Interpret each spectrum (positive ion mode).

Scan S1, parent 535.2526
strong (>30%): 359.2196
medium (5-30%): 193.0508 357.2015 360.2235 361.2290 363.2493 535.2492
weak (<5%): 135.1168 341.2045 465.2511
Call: Tentative composition C26H40NaO10+. tR 4.5 min.
Assigned peaks: 535.2492 C26H40NaO10+ precursor | 465.2511 C25H37O8+ | 359.2196 C20H32NaO4+ | 193.0508 C10H9O4+ | 135.1168 C10H15+

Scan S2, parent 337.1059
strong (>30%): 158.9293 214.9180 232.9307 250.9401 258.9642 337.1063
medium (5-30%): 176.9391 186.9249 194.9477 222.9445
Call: The ion is C18H18NaO5+. Another ion of the same compound would help confirm this. Much of the strong signal is not assigned to this ion. tR 4.9 min.

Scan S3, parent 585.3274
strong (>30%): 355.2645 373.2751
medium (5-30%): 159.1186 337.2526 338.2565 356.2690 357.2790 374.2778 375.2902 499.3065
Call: Likely formula C30H48O11 ([M+H]+, ion C30H49O11+). Class: Steroids and steroid derivatives. tR 4.6 min.
Assigned peaks: 375.2902 C24H39O3+ | 373.2751 C24H37O3+ | 357.2790 C24H37O2+ | 355.2645 C24H35O2+
Candidates for C30H48O11 [M+H]+, with the chance of each: Cholic acid glucuronide, CC(CCC(=O)O)C1CCC2C3C(O)CC4CC(OC5OC(C(=O)O)C(O)C(O)C5O)CCC4(C)C3CC(O)C12C (21%) | hyocholate 6-O-(beta-glucuronate), CC(CCC(=O)O)C1CCC2C3C(O)C(OC4OC(C(=O)O)C(O)C(O)C4O)C4CC(O)CCC4(C)C3CCC12C (15%) | CC(CCC(=O)O)C1CCC2C3C(OC4OC(C(=O)O)C(O)C(O)C4O)C(O)C4CC(O)CCC4(C)C3CCC12C (7%) | something else (57%)

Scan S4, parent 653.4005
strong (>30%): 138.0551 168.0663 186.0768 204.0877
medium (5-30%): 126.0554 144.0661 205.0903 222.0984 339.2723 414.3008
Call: [M+H]+ of C34H56N2O10; a weak lead is CC(=O)NC1C(OC2CCC3(C)C(C2)CC(O)C2C3CCC3(C)C(C(C)CCC(=O)NCC(=O)O)CCC23)OC(CO)C(O)C1O or something close to it. Class: Steroids and steroid derivatives. tR 4.3 min.
Assigned peaks: 414.3008 C26H40NO3+ | 222.0984 C8H16NO6+ | 204.0877 C8H14NO5+ | 186.0768 C8H12NO4+ | 168.0663 C8H10NO3+ | 144.0661 C6H10NO3+ | 138.0551 C7H8NO2+ | 126.0554 C6H8NO2+
Candidates for C34H56N2O10 [M+H]+, with the chance of each: CC(=O)NC1C(OC2CC3CC(O)CCC3(C)C3CCC4(C)C(C(C)CCC(=O)NCC(=O)O)CCC4C23)OC(CO)C(O)C1O (30%) | CC(=O)NC1C(OC2CCC3(C)C(C2)CC(O)C2C3CCC3(C)C(C(C)CCC(=O)NCC(=O)O)CCC23)OC(CO)C(O)C1O (20%) | something else (50%)

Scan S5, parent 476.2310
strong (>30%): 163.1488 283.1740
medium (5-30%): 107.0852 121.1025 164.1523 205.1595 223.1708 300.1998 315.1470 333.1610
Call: Losses from the precursor: C6H8O6 to 300.1998. Small ions: 163.1488 C12H19+, 121.1025 C9H13+, 107.0852 C8H11+. tR 4.8 min.

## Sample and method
Sample origin: Homo sapiens
MS platform: impact
Study design: Untargeted LC-MS/MS metabolomics of human urine and stool samples from people with type 1 diabetes and non-diabetic controls, with normal or overweight status. The design supports comparing disease groups and body-weight groups.
Material: Urine
Method: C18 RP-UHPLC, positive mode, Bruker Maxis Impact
Clinical group: type 1 diabetes
Study: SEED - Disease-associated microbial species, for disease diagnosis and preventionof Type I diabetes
